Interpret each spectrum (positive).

{"spectrum": 1, "pepmass": 1273.6205, "m_z": [147.0655, 163.0604, 279.1074, 339.0921, 401.3206, 407.3304, 419.3315, 437.3426, 489.3727, 507.3837], "int": [59, 98, 47, 43, 39, 44, 100, 36, 86, 90], "annotation": ["C6H11O4+", "C6H11O5+", "C11H19O8+", "C12H19O11+", "C30H41+", "C29H43O+", "C30H43O+", "C30H45O2+", "C34H49O2+", "C34H51O3+"]}
ID: [M+H]+ of C62H96O27; a weak lead is Floratheasaponin H, CC=C(C)C(=O)OC1C(OC(C)=O)C2(CO)C(OC(C)=O)CC3(C)C(=CCC4C5(C)CCC(OC6OC(C(=O)O)C(O)C(OC7OCC(O)C(O)C7OC7OC(C)C(O)C(O)C7O)C6OC6OC(CO)C(O)C(O)C6O)C(C)(C)C5CCC43C)C2CC1(C)C or something close to it. Likely class: Prenol lipids. RT 361 s.

{"spectrum": 2, "pepmass": 399.1424, "m_z": [114.0911, 238.9946, 239.9992, 254.0190, 255.0232, 257.0051, 272.0273, 284.2365, 339.0853, 399.1410], "int": [8, 29, 6, 54, 14, 10, 10, 4, 20, 100], "annotation": ["", "", "", "C12H7NaO5+•", "", "C11H6NaO6+ loss of C9H18O", "", "", "C17H16NaO6+ loss of C3H8O", "precursor"]}
ID: Tentative composition C20H24NaO7+. RT 372 s.

{"spectrum": 3, "pepmass": 422.2181, "m_z": [203.0357, 215.0365, 231.0292, 232.0303, 233.0440, 234.0479, 317.1010], "int": [7, 4, 100, 8, 46, 8, 11], "annotation": ["", "", "C12H7O5+ loss of C10H25NO2", "", "C12H9O5+ loss of C10H23NO2", "", ""]}
ID: Tentative composition C22H32NO7+. RT 373 s.

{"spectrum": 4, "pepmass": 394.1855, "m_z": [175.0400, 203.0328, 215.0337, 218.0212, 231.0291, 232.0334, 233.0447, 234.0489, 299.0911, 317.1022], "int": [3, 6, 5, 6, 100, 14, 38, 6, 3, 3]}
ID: Tentative composition C20H28NO7+. This ion alone may not settle the call. Some main peaks are unassigned, so the spectrum may be mixed. RT 373 s.

{"spectrum": 5, "pepmass": 312.2686, "m_z": [160.1108, 172.1131, 174.1275, 175.1369, 186.1272, 200.1441, 228.1742, 229.1781, 242.1905, 312.2687], "int": [12, 6, 31, 8, 9, 9, 100, 17, 11, 81], "annotation": ["", "C12H14N+ loss of C10H20", "C12H16N+ loss of C10H18", "", "C13H16N+ loss of C9H18", "C14H18N+ loss of C8H16", "C16H22N+ loss of C6H12", "", "C17H24N+ loss of C5H10", "precursor"]}
ID: Tentative composition C22H34N+. RT 384 s.

{"spectrum": 6, "pepmass": 1315.6658, "m_z": [147.0649, 163.0607, 279.1077, 339.0940, 401.3210, 407.3327, 419.3314, 437.3427, 489.3725, 507.3835], "int": [46, 85, 42, 33, 29, 69, 100, 72, 58, 62], "annotation": ["C6H11O4+", "C6H11O5+", "C11H19O8+", "C12H19O11+", "C30H41+", "C29H43O+", "C30H43O+", "C30H45O2+", "C34H49O2+", "C34H51O3+"]}
ID: C65H103O27+; most likely C65H102O27 as [M+H]+. No structure assigned. RT 399 s.

{"spectrum": 7, "pepmass": 369.2532, "m_z": [136.0632, 186.0933, 229.0977, 230.0984, 271.1437, 272.1451, 313.1890], "int": [4, 9, 100, 13, 27, 4, 7], "annotation": ["", "", "C13H13N2O2+ loss of C10H20", "", "C16H19N2O2+ loss of C7H14", "", ""]}
ID: [M+H]+ of C23H32N2O2, probably 1-tert-butyl-3-[4-phenoxy-2,6-di(propan-2-yl)phenyl]urea, CC(C)c1cc(Oc2ccccc2)cc(C(C)C)c1NC(=O)NC(C)(C)C. Likely class: Benzene and substituted derivatives. RT 463 s.
Possible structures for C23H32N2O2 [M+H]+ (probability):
- 75% 1-tert-butyl-3-[4-phenoxy-2,6-di(propan-2-yl)phenyl]urea, CC(C)c1cc(Oc2ccccc2)cc(C(C)C)c1NC(=O)NC(C)(C)C
- 25% none of these

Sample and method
Source given for the study: food metagenome
MS platform: maXis
Material: food
Method: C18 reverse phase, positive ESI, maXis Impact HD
Extract: ethanol-water
Project: GFOP - Food - Plate1-26;28
Accession: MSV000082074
